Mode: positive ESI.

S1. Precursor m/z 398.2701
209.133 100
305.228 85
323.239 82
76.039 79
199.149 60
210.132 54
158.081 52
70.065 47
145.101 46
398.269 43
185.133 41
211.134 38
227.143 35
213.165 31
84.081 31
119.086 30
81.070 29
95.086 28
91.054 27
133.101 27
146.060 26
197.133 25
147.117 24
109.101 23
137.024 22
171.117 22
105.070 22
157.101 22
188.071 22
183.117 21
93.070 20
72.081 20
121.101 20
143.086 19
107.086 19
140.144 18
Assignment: Losses from the precursor: C2H5NO2 to 323.239. Small ions: 171.117 C13H15+, 158.081 C7H12NO3+, 157.101 C12H13+, 147.117 C11H15+, 145.101 C11H13+, 143.086 C11H11+, 140.144 C9H18N+, 133.101 C10H13+, 121.101 C9H13+, 119.086 C9H11+, 109.101 C8H13+, 107.086 C8H11+, 105.070 C8H9+, 95.086 C7H11+, 93.070 C7H9+, 91.054 C7H7+, 84.081 C5H10N+, 81.070 C6H9+, 76.039 C2H6NO2+, 72.081 C4H10N+, 70.065 C4H8N+. Elutes at 421 s.

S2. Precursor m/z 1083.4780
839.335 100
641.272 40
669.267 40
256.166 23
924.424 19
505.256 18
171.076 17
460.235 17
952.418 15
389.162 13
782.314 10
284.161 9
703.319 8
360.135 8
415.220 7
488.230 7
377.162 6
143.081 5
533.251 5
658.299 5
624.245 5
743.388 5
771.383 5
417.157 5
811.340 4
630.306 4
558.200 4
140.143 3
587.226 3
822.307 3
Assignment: Small ions: 171.076 C7H11N2O3+, 143.081 C6H11N2O2+. Elutes at 422 s.

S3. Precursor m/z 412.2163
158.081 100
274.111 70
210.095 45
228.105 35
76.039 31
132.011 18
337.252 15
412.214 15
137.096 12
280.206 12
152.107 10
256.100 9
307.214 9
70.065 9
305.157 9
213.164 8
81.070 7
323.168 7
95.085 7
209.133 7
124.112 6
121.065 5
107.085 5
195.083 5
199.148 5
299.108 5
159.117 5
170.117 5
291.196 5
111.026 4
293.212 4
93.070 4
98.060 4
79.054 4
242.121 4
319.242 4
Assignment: Ranked ion formulas (unconfirmed): C21H34NO5S+ (score 0.75, explains 95%). Assuming C21H34NO5S+: fragments: 323.168 C18H27O3S+, 305.157 C18H25O2S+, 293.212 C18H29O3+, 291.196 C18H27O3+, 280.206 C20H26N+, 274.111 C12H20NO4S+, 256.100 C12H18NO3S+, 242.121 C12H20NO2S+, 228.105 C11H18NO2S+, 213.164 C16H21+, 210.095 C11H16NOS+, 209.133 C16H17+, 199.148 C15H19+, 195.083 C11H15OS+, 170.117 C9H16NO2+, 159.117 C12H15+, 158.081 C7H12NO3+, 152.107 C9H14NO+, 137.096 C9H13O+, 132.011 C4H6NO2S+, 124.112 C8H14N+, 121.065 C8H9O+, 111.026 C6H7S+, 107.085 C8H11+, 98.060 C5H8NO+, 95.085 C7H11+, 93.070 C7H9+, 81.070 C6H9+, 79.054 C6H7+, 76.039 C2H6NO2+, 70.065 C4H8N+. Elutes at 423 s.

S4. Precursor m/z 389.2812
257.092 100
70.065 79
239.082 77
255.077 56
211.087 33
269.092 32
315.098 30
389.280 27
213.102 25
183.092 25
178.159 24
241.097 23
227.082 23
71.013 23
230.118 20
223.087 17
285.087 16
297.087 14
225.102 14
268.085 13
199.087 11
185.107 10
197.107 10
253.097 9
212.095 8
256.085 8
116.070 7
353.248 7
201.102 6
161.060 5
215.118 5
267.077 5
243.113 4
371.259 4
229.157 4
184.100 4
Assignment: Small ions: 116.070 C5H10NO2+, 71.013 C3H3O2+, 70.065 C4H8N+. Elutes at 423 s.

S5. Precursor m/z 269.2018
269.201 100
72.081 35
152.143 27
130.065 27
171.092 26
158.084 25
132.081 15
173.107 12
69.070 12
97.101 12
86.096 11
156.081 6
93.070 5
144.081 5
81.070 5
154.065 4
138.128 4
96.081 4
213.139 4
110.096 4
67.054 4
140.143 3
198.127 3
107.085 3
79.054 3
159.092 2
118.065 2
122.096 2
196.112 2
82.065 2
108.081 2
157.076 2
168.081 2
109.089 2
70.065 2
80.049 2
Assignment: Ranked ion formulas (unconfirmed): C18H25N2+ (score 0.81, explains 100%). If right, neutral C18H24N2, [M+H]+. Assuming C18H25N2+: peaks explained: 213.139 C14H17N2+, 198.127 C14H16N+, 196.112 C14H14N+, 173.107 C11H13N2+, 171.092 C11H11N2+, 168.081 C12H10N+, 159.092 C10H11N2+, 157.076 C10H9N2+, 156.081 C11H10N+, 154.065 C11H8N+, 152.143 C10H18N+, 144.081 C10H10N+, 140.143 C9H18N+, 138.128 C9H16N+, 132.081 C9H10N+, 130.065 C9H8N+, 122.096 C8H12N+, 118.065 C8H8N+, 110.096 C7H12N+, 108.081 C7H10N+, 107.085 C8H11+, 97.101 C7H13+, 96.081 C6H10N+, 93.070 C7H9+, 86.096 C5H12N+, 82.065 C5H8N+, 81.070 C6H9+, 80.049 C5H6N+, 79.054 C6H7+, 72.081 C4H10N+, 70.065 C4H8N+, 69.070 C5H9+, 67.054 C5H7+. Losses from the precursor: C4H8 to 213.139. Elutes at 423 s.

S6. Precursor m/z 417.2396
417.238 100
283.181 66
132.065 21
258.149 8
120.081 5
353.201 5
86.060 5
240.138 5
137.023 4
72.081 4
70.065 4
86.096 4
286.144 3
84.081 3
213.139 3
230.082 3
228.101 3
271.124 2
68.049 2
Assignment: Ranked ion formulas (unconfirmed): C23H33N2O5+ (score 0.38, explains 92%). Small ions: 132.065 C5H10NO3+, 120.081 C8H10N+, 86.096 C5H12N+, 86.060 C4H8NO+, 72.081 C4H10N+, 70.065 C4H8N+. Elutes at 423 s.

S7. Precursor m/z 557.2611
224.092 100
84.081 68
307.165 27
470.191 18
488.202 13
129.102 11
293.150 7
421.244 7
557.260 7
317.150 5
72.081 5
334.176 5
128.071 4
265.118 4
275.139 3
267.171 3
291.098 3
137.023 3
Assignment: Likely formula C28H36N4O8 ([M+H]+, ion C28H37N4O8+). Confidence 0.82. Elutes at 423 s.
Peaks: 557.260: C28H37N4O8+ (precursor) | 488.202: C24H30N3O8+ loss of C4H7N | 470.191: C24H28N3O7+ loss of C4H9NO | 421.244: C21H33N4O5+ | 334.176: C17H24N3O4+ | 317.150: C17H21N2O4+ | 307.165: C16H23N2O4+ | 293.150: C15H21N2O4+ | 224.092: C11H14NO4+ | 129.102: C6H13N2O+ | 128.071: C6H10NO2+ | 84.081: C5H10N+ | 72.081: C4H10N+

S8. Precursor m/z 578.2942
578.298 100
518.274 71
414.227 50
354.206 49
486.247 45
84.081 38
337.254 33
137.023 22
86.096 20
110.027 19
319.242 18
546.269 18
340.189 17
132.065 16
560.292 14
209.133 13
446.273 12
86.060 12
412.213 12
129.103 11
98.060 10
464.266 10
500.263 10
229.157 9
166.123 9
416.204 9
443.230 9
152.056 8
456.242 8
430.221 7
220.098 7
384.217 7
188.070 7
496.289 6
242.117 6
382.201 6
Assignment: Ranked ion formulas (unconfirmed): C30H44NO10+ (score 0.13, explains 88%). Losses from the precursor: C2H4O2 to 518.274. Small ions: 166.123 C10H16NO+, 132.065 C5H10NO3+, 129.103 C6H13N2O+, 98.060 C5H8NO+, 86.096 C5H12N+, 86.060 C4H8NO+, 84.081 C5H10N+. Elutes at 423 s.

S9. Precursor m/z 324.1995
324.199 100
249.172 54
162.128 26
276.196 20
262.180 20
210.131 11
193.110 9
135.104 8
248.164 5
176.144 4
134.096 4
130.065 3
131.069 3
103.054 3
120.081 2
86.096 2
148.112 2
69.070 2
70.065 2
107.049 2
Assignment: Tentative composition C18H30NO2S+. Confidence 0.58. Elutes at 424 s.
Possible structures for C18H29NO2S [M+H]+ (probability): CSCCOC(=O)C(C)Nc1c(C(C)C)cccc1C(C)C 0.10 | something else 0.90
Peaks: 324.199: C18H30NO2S+ (precursor) | 276.196: C17H26NO2+ loss of CH4S | 262.180: C16H24NO2+ loss of C2H6S | 249.172: C15H23NO2+• | 248.164: C15H22NO2+ loss of C3H8S | 210.131: C12H20NS+ | 193.110: C11H15NO2+• | 176.144: C12H18N+ | 162.128: C11H16N+ | 135.104: C9H13N+• | 134.096: C9H12N+ | 130.065: C9H8N+ | 120.081: C8H10N+ | 103.054: C8H7+

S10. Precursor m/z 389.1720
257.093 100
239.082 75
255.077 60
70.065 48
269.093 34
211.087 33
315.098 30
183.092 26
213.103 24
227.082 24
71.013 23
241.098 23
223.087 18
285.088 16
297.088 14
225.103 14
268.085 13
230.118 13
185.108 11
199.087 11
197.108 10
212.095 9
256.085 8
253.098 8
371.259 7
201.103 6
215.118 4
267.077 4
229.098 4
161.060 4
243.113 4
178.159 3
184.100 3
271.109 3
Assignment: Likely metal adduct ion. Confidence 0.61. Elutes at 424 s.

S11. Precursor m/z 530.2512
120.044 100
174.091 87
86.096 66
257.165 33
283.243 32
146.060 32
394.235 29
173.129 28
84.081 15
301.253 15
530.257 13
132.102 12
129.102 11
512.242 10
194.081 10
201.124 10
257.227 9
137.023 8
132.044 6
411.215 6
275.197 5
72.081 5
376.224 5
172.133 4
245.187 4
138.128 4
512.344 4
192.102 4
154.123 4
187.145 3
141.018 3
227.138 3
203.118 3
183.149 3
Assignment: Ranked ion formulas (unconfirmed): C27H36N3O8+ (score 0.24, explains 97%). Small ions: 173.129 C8H17N2O2+, 132.102 C6H14NO2+, 129.102 C6H13N2O+, 86.096 C5H12N+, 84.081 C5H10N+. Elutes at 424 s.

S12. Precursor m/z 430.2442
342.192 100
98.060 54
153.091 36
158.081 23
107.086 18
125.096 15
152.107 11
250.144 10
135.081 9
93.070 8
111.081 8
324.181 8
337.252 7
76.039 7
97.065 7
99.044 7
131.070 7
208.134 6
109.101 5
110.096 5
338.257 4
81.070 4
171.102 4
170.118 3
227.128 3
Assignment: Ranked ion formulas (unconfirmed): C21H36NO8+ (score 0.85, explains 96%). Assuming C21H36NO8+: peaks explained: 342.192 C17H28NO6+, 324.181 C17H26NO5+, 250.144 C14H20NO3+, 208.134 C12H18NO2+, 158.081 C7H12NO3+, 153.091 C9H13O2+, 152.107 C9H14NO+, 135.081 C9H11O+, 131.070 C6H11O3+, 125.096 C8H13O+, 111.081 C7H11O+, 109.101 C8H13+, 107.086 C8H11+, 99.044 C5H7O2+, 97.065 C6H9O+, 93.070 C7H9+, 81.070 C6H9+. Elutes at 424 s.

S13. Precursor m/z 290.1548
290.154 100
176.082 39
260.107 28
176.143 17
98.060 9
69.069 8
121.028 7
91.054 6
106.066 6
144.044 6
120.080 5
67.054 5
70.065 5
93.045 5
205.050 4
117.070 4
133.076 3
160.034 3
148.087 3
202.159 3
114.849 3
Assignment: Small ions: 120.080 C8H10N+, 117.070 C9H9+, 106.066 C7H8N+, 91.054 C7H7+, 70.065 C4H8N+, 69.069 C5H9+, 67.054 C5H7+. Elutes at 425 s.

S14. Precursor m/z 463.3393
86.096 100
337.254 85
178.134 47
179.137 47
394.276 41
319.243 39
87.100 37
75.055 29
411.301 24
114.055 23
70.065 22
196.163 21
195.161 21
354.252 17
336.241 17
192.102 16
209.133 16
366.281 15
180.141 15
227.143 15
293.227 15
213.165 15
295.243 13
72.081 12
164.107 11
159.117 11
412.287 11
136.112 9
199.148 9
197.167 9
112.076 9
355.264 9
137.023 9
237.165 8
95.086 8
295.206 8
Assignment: Small ions: 164.107 C10H14NO+, 159.117 C12H15+, 136.112 C9H14N+, 114.055 C5H8NO2+, 112.076 C6H10NO+, 95.086 C7H11+, 86.096 C5H12N+, 75.055 C2H7N2O+, 72.081 C4H10N+, 70.065 C4H8N+. Elutes at 426 s.

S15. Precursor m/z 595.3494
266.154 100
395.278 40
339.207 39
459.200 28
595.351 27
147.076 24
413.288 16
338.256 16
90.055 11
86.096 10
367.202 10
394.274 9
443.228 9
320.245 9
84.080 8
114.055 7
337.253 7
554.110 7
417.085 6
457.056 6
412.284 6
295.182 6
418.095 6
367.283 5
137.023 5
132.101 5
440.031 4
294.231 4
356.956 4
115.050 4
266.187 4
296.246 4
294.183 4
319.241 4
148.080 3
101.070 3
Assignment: Small ions: 147.076 C5H11N2O3+, 114.055 C5H8NO2+, 90.055 C3H8NO2+, 86.096 C5H12N+, 84.080 C5H10N+. Elutes at 427 s.

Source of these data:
Organism: Burkholderia
MS platform: Orbitrap ID-X
Study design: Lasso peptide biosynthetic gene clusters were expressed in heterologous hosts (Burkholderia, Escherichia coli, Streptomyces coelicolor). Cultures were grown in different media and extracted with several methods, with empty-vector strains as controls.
Extract: butanol
Method: Orbitrap ID-X LC-MS/MS
Medium: 2S4G
Data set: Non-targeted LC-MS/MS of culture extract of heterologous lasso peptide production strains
